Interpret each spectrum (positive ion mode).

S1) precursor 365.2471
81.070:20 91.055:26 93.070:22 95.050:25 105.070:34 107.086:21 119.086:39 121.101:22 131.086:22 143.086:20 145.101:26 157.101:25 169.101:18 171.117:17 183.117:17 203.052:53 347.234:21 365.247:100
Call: Ion formula C25H33O2+; adduct and structure open. Collision energy 27.5.
Assigned peaks: 81.070: C6H9+; 91.055: C7H7+; 93.070: C7H9+; 95.050: C6H7O+; 105.070: C8H9+; 107.086: C8H11+; 119.086: C9H11+; 121.101: C9H13+; 131.086: C10H11+; 143.086: C11H11+; 145.101: C11H13+; 157.101: C12H13+; 169.101: C13H13+; 171.117: C13H15+; 183.117: C14H15+; 365.247: C25H33O2+ precursor

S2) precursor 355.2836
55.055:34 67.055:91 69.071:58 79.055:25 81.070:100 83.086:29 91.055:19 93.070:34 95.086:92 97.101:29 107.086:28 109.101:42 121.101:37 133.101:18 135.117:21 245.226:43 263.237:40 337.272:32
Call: Ion formula C21H39O4+; adduct and structure open. Collision energy 27.5.
Assigned peaks: 55.055: C4H7+; 67.055: C5H7+; 69.071: C5H9+; 79.055: C6H7+; 81.070: C6H9+; 83.086: C6H11+; 91.055: C7H7+; 93.070: C7H9+; 95.086: C7H11+; 97.101: C7H13+; 107.086: C8H11+; 109.101: C8H13+; 121.101: C9H13+; 133.101: C10H13+; 135.117: C10H15+; 245.226: C18H29+; 263.237: C18H31O+ loss of C3H8O3

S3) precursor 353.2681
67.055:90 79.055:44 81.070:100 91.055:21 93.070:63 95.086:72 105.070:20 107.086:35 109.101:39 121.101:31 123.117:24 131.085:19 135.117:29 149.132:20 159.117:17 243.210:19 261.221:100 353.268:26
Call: A weak lead: MG 18:3, C21H36O4, [M+H]+. Collision energy 27.5.
Assigned peaks: 67.055: C5H7+; 79.055: C6H7+; 81.070: C6H9+; 91.055: C7H7+; 93.070: C7H9+; 95.086: C7H11+; 105.070: C8H9+; 107.086: C8H11+; 109.101: C8H13+; 121.101: C9H13+; 123.117: C9H15+; 131.085: C10H11+; 135.117: C10H15+; 149.132: C11H17+; 159.117: C12H15+; 243.210: C18H27+; 261.221: C18H29O+ loss of C3H8O3; 353.268: C21H37O4+ precursor

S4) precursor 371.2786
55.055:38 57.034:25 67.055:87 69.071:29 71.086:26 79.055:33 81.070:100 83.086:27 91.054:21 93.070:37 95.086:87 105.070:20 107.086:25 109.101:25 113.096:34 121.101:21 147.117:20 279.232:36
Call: Ion C21H39O5+, likely [M+H]+ of C21H38O5; structure open. Collision energy 27.5.
Assigned peaks: 55.055: C4H7+; 57.034: C3H5O+; 67.055: C5H7+; 69.071: C5H9+; 71.086: C5H11+; 79.055: C6H7+; 81.070: C6H9+; 83.086: C6H11+; 91.054: C7H7+; 93.070: C7H9+; 95.086: C7H11+; 105.070: C8H9+; 107.086: C8H11+; 109.101: C8H13+; 113.096: C7H13O+; 121.101: C9H13+; 147.117: C11H15+; 279.232: C18H31O2+ loss of C3H8O3

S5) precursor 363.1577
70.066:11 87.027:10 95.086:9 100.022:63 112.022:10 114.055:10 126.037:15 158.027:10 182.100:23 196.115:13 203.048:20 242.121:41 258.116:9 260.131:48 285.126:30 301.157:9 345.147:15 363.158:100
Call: Ion C15H27N2O6S+, likely [M+H]+ of C15H26N2O6S; structure open. Collision energy 27.5.
Assigned peaks: 70.066: C4H8N+; 87.027: C4H7S+; 95.086: C7H11+; 100.022: C4H6NS+; 112.022: C5H6NS+; 114.055: C5H8NO2+; 126.037: C6H8NS+; 158.027: C6H8NO2S+; 182.100: C10H16NS+; 196.115: C11H18NS+; 203.048: C7H11N2O3S+; 242.121: C12H20NO2S+; 258.116: C12H20NO3S+; 260.131: C12H22NO3S+; 285.126: C13H21N2O3S+ loss of C2H6O3; 345.147: C15H25N2O5S+ loss of H2O; 363.158: C15H27N2O6S+ precursor

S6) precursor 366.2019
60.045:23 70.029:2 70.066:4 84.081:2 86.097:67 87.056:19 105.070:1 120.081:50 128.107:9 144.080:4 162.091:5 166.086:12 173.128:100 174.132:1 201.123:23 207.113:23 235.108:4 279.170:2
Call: Tentatively Ser-Leu-Phe, CC(C)CC(NC(=O)C(N)CO)C(=O)NC(Cc1ccccc1)C(=O)O or a related isomer (C18H27N3O5, [M+H]+). Likely class: Polypeptides. Collision energy 27.5.
Candidates for C18H27N3O5 [M+H]+, with the chance of each: Ser-Leu-Phe, CC(C)CC(NC(=O)C(N)CO)C(=O)NC(Cc1ccccc1)C(=O)O (0.26); Ser-Ile-Phe, CCC(C)C(NC(=O)C(N)CO)C(=O)NC(Cc1ccccc1)C(=O)O (0.07); something else (0.67)
Assigned peaks: 60.045: C2H6NO+; 86.097: C5H12N+; 87.056: C3H7N2O+; 120.081: C8H10N+; 128.107: C7H14NO+; 162.091: C10H12NO+; 166.086: C9H12NO2+; 173.128: C8H17N2O2+; 201.123: C9H17N2O3+; 207.113: C11H15N2O2+; 235.108: C12H15N2O3+

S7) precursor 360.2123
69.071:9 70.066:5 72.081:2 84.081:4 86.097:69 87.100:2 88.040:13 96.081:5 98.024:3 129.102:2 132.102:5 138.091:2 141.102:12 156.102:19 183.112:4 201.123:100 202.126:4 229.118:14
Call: Tentatively Asp-Leu-Ile, CCC(C)C(NC(=O)C(CC(C)C)NC(=O)C(N)CC(=O)O)C(=O)O or a related isomer (C16H29N3O6, [M+H]+). Likely class: Polypeptides. Collision energy 27.5.
Candidates for C16H29N3O6 [M+H]+, with the chance of each: Asp-Ile-Ile, CCC(C)C(NC(=O)C(NC(=O)C(N)CC(=O)O)C(C)CC)C(=O)O (0.11); Asp-Leu-Ile, CCC(C)C(NC(=O)C(CC(C)C)NC(=O)C(N)CC(=O)O)C(=O)O (0.08); Asp-Leu-Leu, CC(C)CC(NC(=O)C(CC(C)C)NC(=O)C(N)CC(=O)O)C(=O)O (0.07); Asp-Ile-Leu, CCC(C)C(NC(=O)C(N)CC(=O)O)C(=O)NC(CC(C)C)C(=O)O (0.07); something else (0.67)
Assigned peaks: 69.071: C5H9+; 70.066: C4H8N+; 86.097: C5H12N+; 88.040: C3H6NO2+; 96.081: C6H10N+; 132.102: C6H14NO2+; 141.102: C7H13N2O+; 156.102: C8H14NO2+; 183.112: C9H15N2O2+; 201.123: C9H17N2O3+; 229.118: C10H17N2O4+

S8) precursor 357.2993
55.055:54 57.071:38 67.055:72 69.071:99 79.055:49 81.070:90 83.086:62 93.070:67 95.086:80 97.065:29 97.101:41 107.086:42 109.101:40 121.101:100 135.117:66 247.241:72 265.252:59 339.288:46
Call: A weak lead: MG 18:1, C21H40O4, [M+H]+. Collision energy 27.5.
Assigned peaks: 55.055: C4H7+; 57.071: C4H9+; 67.055: C5H7+; 69.071: C5H9+; 79.055: C6H7+; 81.070: C6H9+; 83.086: C6H11+; 93.070: C7H9+; 95.086: C7H11+; 97.065: C6H9O+; 97.101: C7H13+; 107.086: C8H11+; 109.101: C8H13+; 121.101: C9H13+; 135.117: C10H15+; 247.241: C18H31+; 265.252: C18H33O+ loss of C3H8O3

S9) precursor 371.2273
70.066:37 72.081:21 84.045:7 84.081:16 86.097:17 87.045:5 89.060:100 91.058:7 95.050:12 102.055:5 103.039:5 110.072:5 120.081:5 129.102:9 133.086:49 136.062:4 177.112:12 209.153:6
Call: By mass alone: 133.086 C6H13O3+, 129.102 C6H13N2O+, 110.072 C5H8N3+, 103.039 C4H7O3+, 95.050 C6H7O+, 89.060 C4H9O2+, 87.045 C4H7O2+, 86.097 C5H12N+, 84.081 C5H10N+, 84.045 C4H6NO+, 72.081 C4H10N+. Collision energy 27.5.

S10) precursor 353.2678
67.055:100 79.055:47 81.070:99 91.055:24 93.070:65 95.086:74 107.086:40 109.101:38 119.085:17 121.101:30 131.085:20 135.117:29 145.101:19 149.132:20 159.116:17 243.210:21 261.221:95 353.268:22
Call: A weak lead: MG 18:3, C21H36O4, [M+H]+. Collision energy 27.5.
Assigned peaks: 67.055: C5H7+; 79.055: C6H7+; 81.070: C6H9+; 91.055: C7H7+; 93.070: C7H9+; 95.086: C7H11+; 107.086: C8H11+; 109.101: C8H13+; 119.085: C9H11+; 121.101: C9H13+; 131.085: C10H11+; 135.117: C10H15+; 145.101: C11H13+; 149.132: C11H17+; 159.116: C12H15+; 243.210: C18H27+; 261.221: C18H29O+ loss of C3H8O3; 353.268: C21H37O4+ precursor

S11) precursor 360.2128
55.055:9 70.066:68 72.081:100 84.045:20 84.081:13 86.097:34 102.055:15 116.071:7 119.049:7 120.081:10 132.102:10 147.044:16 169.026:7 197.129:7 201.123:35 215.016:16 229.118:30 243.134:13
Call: Ion C16H30N3O6+, likely [M+H]+ of C16H29N3O6; structure open. Collision energy 27.5.
Candidates for C16H29N3O6 [M+H]+, with the chance of each: Val-Glu-Ile, CCC(C)C(NC(=O)C(CCC(=O)O)NC(=O)C(N)C(C)C)C(=O)O (0.07); Glu-Val-Ile, CCC(C)C(NC(=O)C(NC(=O)C(N)CCC(=O)O)C(C)C)C(=O)O (0.03); something else (0.90)
Assigned peaks: 55.055: C4H7+; 70.066: C4H8N+; 72.081: C4H10N+; 84.045: C4H6NO+; 84.081: C5H10N+; 86.097: C5H12N+; 102.055: C4H8NO2+; 116.071: C5H10NO2+; 119.049: C8H7O+; 120.081: C8H10N+; 132.102: C6H14NO2+; 147.044: C9H7O2+; 197.129: C10H17N2O2+; 201.123: C9H17N2O3+; 229.118: C10H17N2O4+; 243.134: C11H19N2O4+

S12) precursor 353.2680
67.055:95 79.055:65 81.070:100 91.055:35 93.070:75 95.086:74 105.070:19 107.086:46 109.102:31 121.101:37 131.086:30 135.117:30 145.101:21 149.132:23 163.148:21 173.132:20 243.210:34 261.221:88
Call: A weak lead: MG 18:3, C21H36O4, [M+H]+. Collision energy 27.5.
Assigned peaks: 67.055: C5H7+; 79.055: C6H7+; 81.070: C6H9+; 91.055: C7H7+; 93.070: C7H9+; 95.086: C7H11+; 105.070: C8H9+; 107.086: C8H11+; 109.102: C8H13+; 121.101: C9H13+; 131.086: C10H11+; 135.117: C10H15+; 145.101: C11H13+; 149.132: C11H17+; 163.148: C12H19+; 173.132: C13H17+; 261.221: C18H29O+ loss of C3H8O3

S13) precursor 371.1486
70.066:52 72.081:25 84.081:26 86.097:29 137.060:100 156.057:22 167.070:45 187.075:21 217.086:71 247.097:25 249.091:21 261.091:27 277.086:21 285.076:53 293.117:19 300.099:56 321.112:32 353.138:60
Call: Losses from the precursor: H2O to 353.138. By mass alone: 86.097 C5H12N+, 84.081 C5H10N+, 72.081 C4H10N+. Collision energy 27.5.

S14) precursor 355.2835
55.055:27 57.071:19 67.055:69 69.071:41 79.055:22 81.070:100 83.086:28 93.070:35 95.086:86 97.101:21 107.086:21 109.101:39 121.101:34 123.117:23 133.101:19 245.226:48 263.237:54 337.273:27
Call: Ion C21H39O4+, likely [M+H]+ of C21H38O4; structure open. Collision energy 27.5.
Assigned peaks: 55.055: C4H7+; 57.071: C4H9+; 67.055: C5H7+; 69.071: C5H9+; 79.055: C6H7+; 81.070: C6H9+; 83.086: C6H11+; 93.070: C7H9+; 95.086: C7H11+; 97.101: C7H13+; 107.086: C8H11+; 109.101: C8H13+; 121.101: C9H13+; 123.117: C9H15+; 133.101: C10H13+; 245.226: C18H29+; 263.237: C18H31O+ loss of C3H8O3; 337.273: C21H37O3+ loss of H2O

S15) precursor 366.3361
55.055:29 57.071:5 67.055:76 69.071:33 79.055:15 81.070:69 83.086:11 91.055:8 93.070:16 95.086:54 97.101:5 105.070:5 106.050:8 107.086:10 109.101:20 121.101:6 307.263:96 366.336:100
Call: A weak lead: FA 18:2 ester of choline, C23H44NO2, [M]+. Collision energy 27.5.
Assigned peaks: 55.055: C4H7+; 57.071: C4H9+; 67.055: C5H7+; 69.071: C5H9+; 79.055: C6H7+; 81.070: C6H9+; 83.086: C6H11+; 91.055: C7H7+; 93.070: C7H9+; 95.086: C7H11+; 97.101: C7H13+; 105.070: C8H9+; 107.086: C8H11+; 109.101: C8H13+; 121.101: C9H13+; 307.263: C20H35O2+ loss of C3H9N; 366.336: C23H44NO2+ precursor

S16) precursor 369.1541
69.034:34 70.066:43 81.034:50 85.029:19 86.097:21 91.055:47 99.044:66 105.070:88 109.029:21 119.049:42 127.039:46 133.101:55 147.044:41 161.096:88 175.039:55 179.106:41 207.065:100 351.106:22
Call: By mass alone: 161.096 C11H13O+, 133.101 C10H13+, 127.039 C6H7O3+, 109.029 C6H5O2+, 105.070 C8H9+, 99.044 C5H7O2+, 91.055 C7H7+, 86.097 C5H12N+, 85.029 C4H5O2+, 81.034 C5H5O+, 70.066 C4H8N+, 69.034 C4H5O+. Collision energy 27.5.

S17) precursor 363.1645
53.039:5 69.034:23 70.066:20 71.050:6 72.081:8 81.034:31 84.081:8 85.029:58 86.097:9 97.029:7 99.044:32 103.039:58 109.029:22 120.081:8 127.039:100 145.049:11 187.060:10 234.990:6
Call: By mass alone: 127.039 C6H7O3+, 120.081 C8H10N+, 109.029 C6H5O2+, 103.039 C4H7O3+, 99.044 C5H7O2+, 97.029 C5H5O2+, 86.097 C5H12N+, 85.029 C4H5O2+, 84.081 C5H10N+, 81.034 C5H5O+, 72.081 C4H10N+. Collision energy 27.5.

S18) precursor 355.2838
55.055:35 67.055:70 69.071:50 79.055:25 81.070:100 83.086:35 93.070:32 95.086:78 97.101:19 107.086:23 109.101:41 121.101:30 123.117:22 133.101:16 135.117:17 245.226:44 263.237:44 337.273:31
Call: Ion C21H39O4+, likely [M+H]+ of C21H38O4; structure open. Collision energy 27.5.
Assigned peaks: 55.055: C4H7+; 67.055: C5H7+; 69.071: C5H9+; 79.055: C6H7+; 81.070: C6H9+; 83.086: C6H11+; 93.070: C7H9+; 95.086: C7H11+; 97.101: C7H13+; 107.086: C8H11+; 109.101: C8H13+; 121.101: C9H13+; 123.117: C9H15+; 133.101: C10H13+; 135.117: C10H15+; 245.226: C18H29+; 263.237: C18H31O+ loss of C3H8O3; 337.273: C21H37O3+ loss of H2O

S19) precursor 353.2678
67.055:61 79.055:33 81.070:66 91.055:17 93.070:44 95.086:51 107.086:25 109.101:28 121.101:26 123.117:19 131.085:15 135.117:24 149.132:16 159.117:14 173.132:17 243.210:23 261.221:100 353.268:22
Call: A weak lead: MG 18:3, C21H36O4, [M+H]+. Collision energy 27.5.
Assigned peaks: 67.055: C5H7+; 79.055: C6H7+; 81.070: C6H9+; 91.055: C7H7+; 93.070: C7H9+; 95.086: C7H11+; 107.086: C8H11+; 109.101: C8H13+; 121.101: C9H13+; 123.117: C9H15+; 131.085: C10H11+; 135.117: C10H15+; 149.132: C11H17+; 159.117: C12H15+; 173.132: C13H17+; 243.210: C18H27+; 261.221: C18H29O+ loss of C3H8O3; 353.268: C21H37O4+ precursor

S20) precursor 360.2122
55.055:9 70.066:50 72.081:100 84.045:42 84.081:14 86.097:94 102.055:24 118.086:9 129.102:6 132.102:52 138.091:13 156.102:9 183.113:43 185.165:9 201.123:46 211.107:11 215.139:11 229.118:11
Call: Tentatively Glu-Val-Ile, CCC(C)C(NC(=O)C(NC(=O)C(N)CCC(=O)O)C(C)C)C(=O)O or a related isomer (C16H29N3O6, [M+H]+). Collision energy 27.5.
Candidates for C16H29N3O6 [M+H]+, with the chance of each: Glu-Val-Ile, CCC(C)C(NC(=O)C(NC(=O)C(N)CCC(=O)O)C(C)C)C(=O)O (0.25); Glu-Val-Leu, CC(C)CC(NC(=O)C(NC(=O)C(N)CCC(=O)O)C(C)C)C(=O)O (0.13); something else (0.62)
Assigned peaks: 55.055: C4H7+; 70.066: C4H8N+; 72.081: C4H10N+; 84.045: C4H6NO+; 84.081: C5H10N+; 86.097: C5H12N+; 102.055: C4H8NO2+; 118.086: C5H12NO2+; 129.102: C6H13N2O+; 132.102: C6H14NO2+; 138.091: C8H12NO+; 156.102: C8H14NO2+; 183.113: C9H15N2O2+; 185.165: C10H21N2O+; 201.123: C9H17N2O3+; 215.139: C10H19N2O3+; 229.118: C10H17N2O4+

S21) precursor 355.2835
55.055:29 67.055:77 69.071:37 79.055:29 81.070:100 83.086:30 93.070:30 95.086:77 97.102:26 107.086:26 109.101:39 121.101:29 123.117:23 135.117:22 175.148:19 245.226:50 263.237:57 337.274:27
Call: Ion C21H39O4+, likely [M+H]+ of C21H38O4; structure open. Collision energy 27.5.
Assigned peaks: 55.055: C4H7+; 67.055: C5H7+; 69.071: C5H9+; 79.055: C6H7+; 81.070: C6H9+; 83.086: C6H11+; 93.070: C7H9+; 95.086: C7H11+; 97.102: C7H13+; 107.086: C8H11+; 109.101: C8H13+; 121.101: C9H13+; 123.117: C9H15+; 135.117: C10H15+; 175.148: C13H19+; 245.226: C18H29+; 263.237: C18H31O+ loss of C3H8O3; 337.274: C21H37O3+ loss of H2O

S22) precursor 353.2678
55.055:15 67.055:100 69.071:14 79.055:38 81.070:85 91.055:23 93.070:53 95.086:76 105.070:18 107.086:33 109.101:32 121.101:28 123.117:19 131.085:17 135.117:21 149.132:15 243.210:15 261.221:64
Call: A weak lead: MG 18:3, C21H36O4, [M+H]+. Collision energy 27.5.
Assigned peaks: 55.055: C4H7+; 67.055: C5H7+; 69.071: C5H9+; 79.055: C6H7+; 81.070: C6H9+; 91.055: C7H7+; 93.070: C7H9+; 95.086: C7H11+; 105.070: C8H9+; 107.086: C8H11+; 109.101: C8H13+; 121.101: C9H13+; 123.117: C9H15+; 131.085: C10H11+; 135.117: C10H15+; 149.132: C11H17+; 261.221: C18H29O+ loss of C3H8O3

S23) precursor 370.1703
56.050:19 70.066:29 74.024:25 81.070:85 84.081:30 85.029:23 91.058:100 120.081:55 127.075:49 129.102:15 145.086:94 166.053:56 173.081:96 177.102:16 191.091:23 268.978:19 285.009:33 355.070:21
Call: Tentative composition C14H28NO10+. Collision energy 27.5.
Assigned peaks: 56.050: C3H6N+; 70.066: C4H8N+; 74.024: C2H4NO2+; 81.070: C6H9+; 84.081: C5H10N+; 85.029: C4H5O2+; 120.081: C8H10N+; 127.075: C7H11O2+; 145.086: C7H13O3+; 173.081: C8H13O4+; 191.091: C8H15O5+

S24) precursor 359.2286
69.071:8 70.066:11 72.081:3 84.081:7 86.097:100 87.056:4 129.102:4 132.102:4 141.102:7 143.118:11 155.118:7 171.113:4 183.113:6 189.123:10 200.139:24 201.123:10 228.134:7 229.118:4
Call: Tentatively Asn-Leu-Ile, CCC(C)C(NC(=O)C(CC(C)C)NC(=O)C(N)CC(N)=O)C(=O)O or a related isomer (C16H30N4O5, [M+H]+). Likely class: Polypeptides. Collision energy 27.5.
Candidates for C16H30N4O5 [M+H]+, with the chance of each: Asn-Ile-Ile, CCC(C)C(NC(=O)C(NC(=O)C(N)CC(N)=O)C(C)CC)C(=O)O (0.10); Asn-Ile-Leu, CCC(C)C(NC(=O)C(N)CC(N)=O)C(=O)NC(CC(C)C)C(=O)O (0.04); Asn-Leu-Ile, CCC(C)C(NC(=O)C(CC(C)C)NC(=O)C(N)CC(N)=O)C(=O)O (0.04); something else (0.82)
Assigned peaks: 69.071: C5H9+; 70.066: C4H8N+; 84.081: C5H10N+; 86.097: C5H12N+; 132.102: C6H14NO2+; 141.102: C7H13N2O+; 143.118: C7H15N2O+; 155.118: C8H15N2O+; 171.113: C8H15N2O2+; 183.113: C9H15N2O2+; 189.123: C8H17N2O3+; 200.139: C9H18N3O2+; 201.123: C9H17N2O3+; 228.134: C10H18N3O3+; 229.118: C10H17N2O4+

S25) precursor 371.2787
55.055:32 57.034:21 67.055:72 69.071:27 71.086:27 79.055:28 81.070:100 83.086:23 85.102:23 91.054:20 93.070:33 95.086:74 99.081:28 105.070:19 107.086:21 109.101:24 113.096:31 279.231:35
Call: Ion C21H39O5+, likely [M+H]+ of C21H38O5; structure open. Collision energy 27.5.
Assigned peaks: 55.055: C4H7+; 57.034: C3H5O+; 67.055: C5H7+; 69.071: C5H9+; 71.086: C5H11+; 79.055: C6H7+; 81.070: C6H9+; 83.086: C6H11+; 85.102: C6H13+; 91.054: C7H7+; 93.070: C7H9+; 95.086: C7H11+; 99.081: C6H11O+; 105.070: C8H9+; 107.086: C8H11+; 109.101: C8H13+; 113.096: C7H13O+; 279.231: C18H31O2+ loss of C3H8O3

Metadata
Organism listed for the study: Polygonatum cyrtonema
MS platform: Q Exactive
Dataset: Reference metabolome of Polygonatum cyrtonema, several tissues, redundant spectra removed
